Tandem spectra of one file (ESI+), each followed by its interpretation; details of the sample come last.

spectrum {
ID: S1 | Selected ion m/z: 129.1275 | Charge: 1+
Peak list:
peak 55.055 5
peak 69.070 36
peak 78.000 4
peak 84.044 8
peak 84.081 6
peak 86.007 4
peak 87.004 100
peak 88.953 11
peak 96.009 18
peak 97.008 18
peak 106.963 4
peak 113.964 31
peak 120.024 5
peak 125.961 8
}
C8H17O+; most likely C8H16O as [M+H]+. No structure assigned. Much of the strong signal is not assigned to this ion. Observed at 129 s.

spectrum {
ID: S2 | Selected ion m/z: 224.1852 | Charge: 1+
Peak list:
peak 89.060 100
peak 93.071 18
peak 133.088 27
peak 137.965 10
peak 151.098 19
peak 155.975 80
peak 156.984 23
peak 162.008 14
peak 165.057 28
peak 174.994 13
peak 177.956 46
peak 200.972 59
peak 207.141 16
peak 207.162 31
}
C10H22O4, seen as [M+NH4]+; assigned to Triethylene glycol monobutyl ether, CCCCOCCOCCOCCO. Much of the strong signal is not assigned to this ion. Observed at 168 s.

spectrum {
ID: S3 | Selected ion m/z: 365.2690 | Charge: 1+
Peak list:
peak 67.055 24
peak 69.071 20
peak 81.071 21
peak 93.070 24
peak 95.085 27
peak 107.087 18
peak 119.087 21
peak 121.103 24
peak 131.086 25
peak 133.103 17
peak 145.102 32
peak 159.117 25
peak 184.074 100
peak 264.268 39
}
By mass alone: 159.117 C12H15+, 145.102 C11H13+, 131.086 C10H11+, 107.087 C8H11+, 95.085 C7H11+, 93.070 C7H9+, 81.071 C6H9+, 69.071 C5H9+, 67.055 C5H7+. No confident formula. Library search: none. Observed at 306 s.

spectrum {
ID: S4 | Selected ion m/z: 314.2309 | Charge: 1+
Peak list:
peak 60.082 8 = C3H10N+
peak 85.028 100 = C4H5O2+
peak 153.129 6
peak 232.932 6
peak 255.116 3
peak 255.162 7
peak 296.262 5
peak 314.232 24 = C17H32NO4+ (precursor)
}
Best ion formula, uncertain: C17H32NO4+. Likely class: Fatty Acyls. A better scan would help confirm this. Estimated probability 0.89. Observed at 235 s.

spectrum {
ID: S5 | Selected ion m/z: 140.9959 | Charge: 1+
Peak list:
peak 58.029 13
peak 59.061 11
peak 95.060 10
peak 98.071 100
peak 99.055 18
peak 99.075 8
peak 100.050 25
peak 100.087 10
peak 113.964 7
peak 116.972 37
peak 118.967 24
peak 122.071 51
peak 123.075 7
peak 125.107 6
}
No confident formula. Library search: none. Observed at 454 s.

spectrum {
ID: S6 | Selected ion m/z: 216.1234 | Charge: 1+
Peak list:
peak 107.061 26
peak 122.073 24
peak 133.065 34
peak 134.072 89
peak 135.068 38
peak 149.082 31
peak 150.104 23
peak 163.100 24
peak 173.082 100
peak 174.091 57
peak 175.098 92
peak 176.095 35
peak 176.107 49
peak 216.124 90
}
No confident formula. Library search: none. Observed at 452 s.

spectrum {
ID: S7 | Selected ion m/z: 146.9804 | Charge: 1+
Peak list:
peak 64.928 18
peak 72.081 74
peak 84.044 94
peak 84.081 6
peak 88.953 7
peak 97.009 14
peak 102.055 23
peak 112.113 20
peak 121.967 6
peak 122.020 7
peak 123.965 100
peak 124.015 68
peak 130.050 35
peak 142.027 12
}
No confident formula. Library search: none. Observed at 131 s.

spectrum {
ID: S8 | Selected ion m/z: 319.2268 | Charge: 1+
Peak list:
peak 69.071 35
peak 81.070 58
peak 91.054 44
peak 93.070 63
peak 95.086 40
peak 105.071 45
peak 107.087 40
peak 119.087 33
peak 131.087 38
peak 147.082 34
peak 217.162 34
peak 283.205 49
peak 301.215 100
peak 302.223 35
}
Composition C20H31O3+; not identified further. Observed at 257 s.

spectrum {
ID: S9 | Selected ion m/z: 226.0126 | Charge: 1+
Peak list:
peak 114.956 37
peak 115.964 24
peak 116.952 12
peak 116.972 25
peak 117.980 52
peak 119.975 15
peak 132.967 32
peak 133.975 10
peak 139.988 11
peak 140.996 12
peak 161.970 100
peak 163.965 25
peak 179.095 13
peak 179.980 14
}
Reads as inorganic or metal-containing ion. Estimated probability 0.80. Observed at 372 s.

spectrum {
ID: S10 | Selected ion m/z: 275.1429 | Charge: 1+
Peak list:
peak 86.007 14 = C3H4NS+
peak 93.071 12 = C7H9+
peak 97.011 7 = C5H5S+
peak 132.012 32 = C4H6NO2S+
peak 135.082 13
peak 151.029 6
peak 154.123 36 = C9H16NO+
peak 169.071 13
peak 191.062 14
peak 212.110 32 = C11H18NOS+ (CH5NO2 lost)
peak 229.140 12
peak 249.105 21
peak 258.116 26 = C12H20NO3S+ (NH3 lost)
peak 275.142 100 = C12H23N2O3S+ (precursor)
}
C12H23N2O3S+; most likely C12H22N2O3S as [M+H]+. No structure assigned. Likely class: Carboxylic acids and derivatives. Estimated probability 0.78. Observed at 113 s.
Possible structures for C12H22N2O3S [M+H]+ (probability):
  NC(=O)CCCCCCCC1NC(C(=O)O)CS1 (in silico) 13%
  not listed 87%

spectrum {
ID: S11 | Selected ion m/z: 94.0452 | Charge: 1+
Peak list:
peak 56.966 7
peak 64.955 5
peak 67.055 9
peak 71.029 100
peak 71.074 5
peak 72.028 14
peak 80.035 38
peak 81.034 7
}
No confident formula. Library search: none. Observed at 102 s.

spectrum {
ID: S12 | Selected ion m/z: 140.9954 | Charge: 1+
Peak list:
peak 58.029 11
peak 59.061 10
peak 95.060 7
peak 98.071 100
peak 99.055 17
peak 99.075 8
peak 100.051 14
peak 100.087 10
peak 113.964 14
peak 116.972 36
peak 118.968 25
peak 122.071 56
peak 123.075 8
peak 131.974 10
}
No confident formula. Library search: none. Observed at 372 s.

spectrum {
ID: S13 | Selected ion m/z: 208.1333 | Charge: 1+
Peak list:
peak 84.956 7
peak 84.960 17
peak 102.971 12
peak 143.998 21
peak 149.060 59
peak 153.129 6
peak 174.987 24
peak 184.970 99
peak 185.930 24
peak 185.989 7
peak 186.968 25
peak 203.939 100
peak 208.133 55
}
Best ion formula, uncertain: C12H18NO2+. Much of the strong signal is not assigned to this ion. Observed at 11 s.

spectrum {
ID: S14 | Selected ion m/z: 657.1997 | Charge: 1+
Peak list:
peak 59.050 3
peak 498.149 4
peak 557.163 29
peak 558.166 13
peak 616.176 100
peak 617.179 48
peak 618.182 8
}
No confident formula. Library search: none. Observed at 288 s.

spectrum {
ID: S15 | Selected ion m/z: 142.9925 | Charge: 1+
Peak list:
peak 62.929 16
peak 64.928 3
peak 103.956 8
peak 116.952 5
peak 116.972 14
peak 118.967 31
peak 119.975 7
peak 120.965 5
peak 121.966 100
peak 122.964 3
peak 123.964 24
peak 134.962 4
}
Reads as inorganic or metal-containing ion. Estimated probability 0.80. Observed at 467 s.

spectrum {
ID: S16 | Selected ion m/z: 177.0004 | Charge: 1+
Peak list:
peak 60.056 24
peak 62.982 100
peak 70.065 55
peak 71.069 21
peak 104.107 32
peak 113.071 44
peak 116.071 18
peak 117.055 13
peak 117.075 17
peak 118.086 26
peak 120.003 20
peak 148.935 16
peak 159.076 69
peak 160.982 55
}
No confident formula. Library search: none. Observed at 21 s.

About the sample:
Organism or sample type: Mus musculus
Acquired on: Q-Exactive
Preparation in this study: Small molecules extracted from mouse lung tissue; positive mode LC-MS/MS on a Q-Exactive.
Study design: Lung tissue from male LDLR knockout mice on a high-fat diet was extracted for small molecules. Mice were exposed to intermittent hypoxia/hypercapnia (IHH) in a chamber or kept in air on the counter, for 4, 6 or 8 weeks.
Setting: In chamber
Medium: high-fat diet
Material: lung tissue
Latitude and longitude as deposited: 32.84 N, 117.26 W
Time: 4 weeks
Method: positive mode LC-MS/MS, Q-Exactive
Treatment: intermittent hypoxia/hypercapnia (IHH)
Genotype: LDLR knockout
Dataset: Mouse Lung Tissue Extract
MassIVE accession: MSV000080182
